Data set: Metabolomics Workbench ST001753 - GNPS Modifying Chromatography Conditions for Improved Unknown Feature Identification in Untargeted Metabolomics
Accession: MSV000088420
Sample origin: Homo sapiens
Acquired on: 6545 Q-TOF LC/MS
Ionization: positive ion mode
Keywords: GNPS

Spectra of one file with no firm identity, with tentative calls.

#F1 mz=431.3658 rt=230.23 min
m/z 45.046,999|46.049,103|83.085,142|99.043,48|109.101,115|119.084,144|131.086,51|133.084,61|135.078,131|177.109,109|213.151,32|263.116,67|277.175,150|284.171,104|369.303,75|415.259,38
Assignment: Low-mass fragments fit 131.086 C10H11+, 83.085 C6H11+.

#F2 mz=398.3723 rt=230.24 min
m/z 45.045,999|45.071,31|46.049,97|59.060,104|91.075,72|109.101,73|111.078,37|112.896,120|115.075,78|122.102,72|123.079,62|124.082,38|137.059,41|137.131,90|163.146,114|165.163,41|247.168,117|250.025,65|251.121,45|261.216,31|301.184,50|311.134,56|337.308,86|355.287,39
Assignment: Low-mass fragments fit 91.075 C4H11O2+, 59.060 C2H7N2+. Candidate ion formulas, none certain: C23H48N3O2+ (61% of fragment height).

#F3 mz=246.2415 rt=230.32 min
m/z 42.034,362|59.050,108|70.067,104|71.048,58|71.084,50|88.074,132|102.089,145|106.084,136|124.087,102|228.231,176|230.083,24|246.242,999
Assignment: Ion C14H32NO2+, likely [M+H]+ of C14H31NO2; structure open. Confidence 0.88.
Chance of each structure: 2-[decyl(2-hydroxyethyl)amino]ethanol, CCCCCCCCCCN(CCO)CCO as [M+H]+ (0.34) | Myristic acid, CCCCCCCCCCCCCC(=O)O as [M+NH4]+ (0.24) | not listed (0.42)
Peak formulas, by exact mass: 42.034 C2H4N+ | 59.050 C3H7O+ | 70.067 C4H8N+ | 71.048 C4H7O+ | 71.084 C5H11+ | 88.074 C4H10NO+ | 228.231 C14H30NO+ | 246.242 precursor

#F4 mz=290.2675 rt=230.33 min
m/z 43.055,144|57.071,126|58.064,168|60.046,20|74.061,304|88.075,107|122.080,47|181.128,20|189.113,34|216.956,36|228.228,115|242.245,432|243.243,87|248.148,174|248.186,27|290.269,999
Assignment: [M+H]+ of C16H35NO3; a weak lead is N,N-bis(2-hydroxyethyl)dodecan-1-amine oxide, CCCCCCCCCCCC[N+]([O-])(CCO)CCO or something close to it. Likely class: Organonitrogen compounds. Confidence 0.52.
Chance of each structure for C16H35NO3 [M+H]+: N,N-bis(2-hydroxyethyl)dodecan-1-amine oxide, CCCCCCCCCCCC[N+]([O-])(CCO)CCO (0.52) | not listed (0.48)
Peak formulas, by exact mass: 43.055 C3H7+ | 57.071 C4H9+ | 58.064 C3H8N+ | 74.061 C3H8NO+ | 88.075 C4H10NO+ | 122.080 C4H12NO3+ | 242.245 C15H32NO+ | 290.269 precursor

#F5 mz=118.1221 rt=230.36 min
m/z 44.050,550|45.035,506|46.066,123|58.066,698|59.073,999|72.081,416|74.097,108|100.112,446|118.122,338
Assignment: Likely N,N-Diethylethanolamine, CCN(CC)CCO (C6H15NO, [M+H]+). Likely class: Organonitrogen compounds. Confidence 0.80.
Chance of each structure for C6H15NO [M+H]+: N,N-Diethylethanolamine, CCN(CC)CCO (0.80) | not listed (0.20)
Peak formulas, by exact mass: 44.050 C2H6N+ | 45.035 C2H5O+ | 46.066 C2H8N+ | 58.066 C3H8N+ | 72.081 C4H10N+ | 74.097 C4H12N+ | 100.112 C6H14N+ | 118.122 precursor

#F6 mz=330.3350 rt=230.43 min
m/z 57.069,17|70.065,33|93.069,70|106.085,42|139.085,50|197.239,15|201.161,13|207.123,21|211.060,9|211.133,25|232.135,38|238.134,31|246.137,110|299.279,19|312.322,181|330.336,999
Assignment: The ion is C20H44NO2+.

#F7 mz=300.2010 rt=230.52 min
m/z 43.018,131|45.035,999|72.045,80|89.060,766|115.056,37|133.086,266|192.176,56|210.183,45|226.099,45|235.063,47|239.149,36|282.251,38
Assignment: Likely Hexaethylene glycol, OCCOCCOCCOCCOCCOCCO (C12H26O7, [M+NH4]+). Confidence 0.89.
Chance of each structure for C12H26O7 [M+NH4]+: Hexaethylene glycol, OCCOCCOCCOCCOCCOCCO (0.89) | not listed (0.11)
Peak formulas, by exact mass: 43.018 C2H3O+ | 45.035 C2H5O+ | 89.060 C4H9O2+ (*CCOCCO) | 133.086 C6H13O3+ (*CCOCCOCCO)

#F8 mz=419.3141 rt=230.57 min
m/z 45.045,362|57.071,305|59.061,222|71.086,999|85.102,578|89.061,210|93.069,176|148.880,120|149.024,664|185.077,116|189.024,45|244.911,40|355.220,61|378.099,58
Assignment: Low-mass fragments fit 89.061 C4H9O2+, 85.102 C6H13+, 71.086 C5H11+, 59.061 C2H7N2+, 57.071 C4H9+. Possible markers: 89.061 (polyethylene glycol unit). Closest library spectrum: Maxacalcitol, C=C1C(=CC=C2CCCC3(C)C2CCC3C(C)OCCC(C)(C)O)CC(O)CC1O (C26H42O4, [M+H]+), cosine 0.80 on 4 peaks; too weak to name it.

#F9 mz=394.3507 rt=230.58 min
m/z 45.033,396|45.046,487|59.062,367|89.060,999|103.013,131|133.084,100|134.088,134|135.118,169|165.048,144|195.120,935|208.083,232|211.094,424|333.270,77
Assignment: Best ion formula, uncertain: C21H48NO5+. This spectrum alone may not be enough to confirm it. Some main peaks are unassigned, so the spectrum may be mixed.

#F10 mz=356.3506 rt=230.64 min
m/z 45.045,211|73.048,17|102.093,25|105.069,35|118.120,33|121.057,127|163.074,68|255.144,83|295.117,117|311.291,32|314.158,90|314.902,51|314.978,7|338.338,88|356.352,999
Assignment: Best ion formula, uncertain: C22H46NO2+.

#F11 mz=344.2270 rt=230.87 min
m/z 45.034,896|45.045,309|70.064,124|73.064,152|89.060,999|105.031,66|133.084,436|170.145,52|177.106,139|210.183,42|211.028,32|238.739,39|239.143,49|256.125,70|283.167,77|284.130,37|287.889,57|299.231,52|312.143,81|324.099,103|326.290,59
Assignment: Low-mass fragments fit 89.060 C4H9O2+, 70.064 C4H8N+, 45.034 C2H5O+. Possible markers: 89.060 (polyethylene glycol unit).

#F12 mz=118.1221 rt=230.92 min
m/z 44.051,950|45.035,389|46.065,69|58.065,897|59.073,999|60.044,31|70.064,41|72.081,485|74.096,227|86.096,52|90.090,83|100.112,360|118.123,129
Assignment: Likely N,N-Diethylethanolamine, CCN(CC)CCO (C6H15NO, [M+H]+). Likely class: Organonitrogen compounds. Confidence 0.80.
Chance of each structure for C6H15NO [M+H]+: N,N-Diethylethanolamine, CCN(CC)CCO (0.80) | not listed (0.20)
Peak formulas, by exact mass: 44.051 C2H6N+ | 45.035 C2H5O+ | 46.065 C2H8N+ | 58.065 C3H8N+ | 70.064 C4H8N+ | 72.081 C4H10N+ | 74.096 C4H12N+ | 86.096 C5H12N+ | 90.090 C4H12NO+ | 100.112 C6H14N+ | 118.123 precursor

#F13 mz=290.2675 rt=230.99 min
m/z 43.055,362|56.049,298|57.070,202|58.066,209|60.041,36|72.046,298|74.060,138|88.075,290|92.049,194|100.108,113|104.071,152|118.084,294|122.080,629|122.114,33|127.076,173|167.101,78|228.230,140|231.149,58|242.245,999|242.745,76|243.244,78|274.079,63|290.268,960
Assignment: Best ion formula, uncertain: C16H36NO3+. Confidence 0.86.
Chance of each structure: 16-hydroxypalmitic acid, O=C(O)CCCCCCCCCCCCCCCO as [M+NH4]+ (0.10) | N,N-bis(2-hydroxyethyl)dodecan-1-amine oxide, CCCCCCCCCCCC[N+]([O-])(CCO)CCO as [M+H]+ (0.06) | hydroxyhexadecanoate, CCCCCCCCCCCCCCC(O)C(=O)O as [M+NH4]+ (0.04) | not listed (0.80)
Peak formulas, by exact mass: 43.055 C3H7+ | 56.049 C3H6N+ | 57.070 C4H9+ | 58.066 C3H8N+ | 72.046 C3H6NO+ | 74.060 C3H8NO+ | 88.075 C4H10NO+ | 104.071 C4H10NO2+ | 122.080 C4H12NO3+ | 127.076 C7H11O2+ | 228.230 C14H30NO+ | 242.245 C15H32NO+ | 290.268 precursor

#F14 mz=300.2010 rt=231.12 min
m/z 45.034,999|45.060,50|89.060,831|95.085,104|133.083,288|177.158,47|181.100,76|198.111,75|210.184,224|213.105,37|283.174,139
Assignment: Likely Hexaethylene glycol, OCCOCCOCCOCCOCCOCCO (C12H26O7, [M+NH4]+). Confidence 0.88.
Chance of each structure for C12H26O7 [M+NH4]+: Hexaethylene glycol, OCCOCCOCCOCCOCCOCCO (0.88) | not listed (0.12)
Peak formulas, by exact mass: 45.034 C2H5O+ | 89.060 C4H9O2+ (*CCOCCO) | 95.085 C7H11+ | 198.111 C10H16NO3+ | 283.174 C12H27O7+

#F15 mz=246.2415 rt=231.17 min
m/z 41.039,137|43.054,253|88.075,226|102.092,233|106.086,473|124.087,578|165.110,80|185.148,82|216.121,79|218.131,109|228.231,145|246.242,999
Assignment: The ion is C14H32NO2+. Confidence 1.00.
Peak formulas, by exact mass: 41.039 C3H5+ | 43.054 C3H7+ | 228.231 C14H30NO+ | 246.242 precursor

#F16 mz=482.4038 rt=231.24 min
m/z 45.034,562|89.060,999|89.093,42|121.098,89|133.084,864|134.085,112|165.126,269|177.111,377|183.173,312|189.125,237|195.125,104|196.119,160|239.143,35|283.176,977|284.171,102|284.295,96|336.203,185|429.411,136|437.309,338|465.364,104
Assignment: Ion C25H56NO7+, likely [M+NH4]+ of C25H52O7; structure open. Likely class: Organooxygen compounds. Confidence 0.82.
Chance of each structure for C25H52O7 [M+NH4]+: CCCCCCCCCCCCCOCCOCCOCCOCCOCCOCCO (0.12) | CCCCCCCCCCCC(C)OCCOCCOCCOCCOCCOCCO (in silico) (0.07) | not listed (0.81)
Peak formulas, by exact mass: 45.034 C2H5O+ | 165.126 C11H17O+ | 183.173 C12H23O+ | 189.125 C13H17O+ | 196.119 C7H18NO5+ | 283.176 C12H27O7+ | 284.171 C11H26NO7+
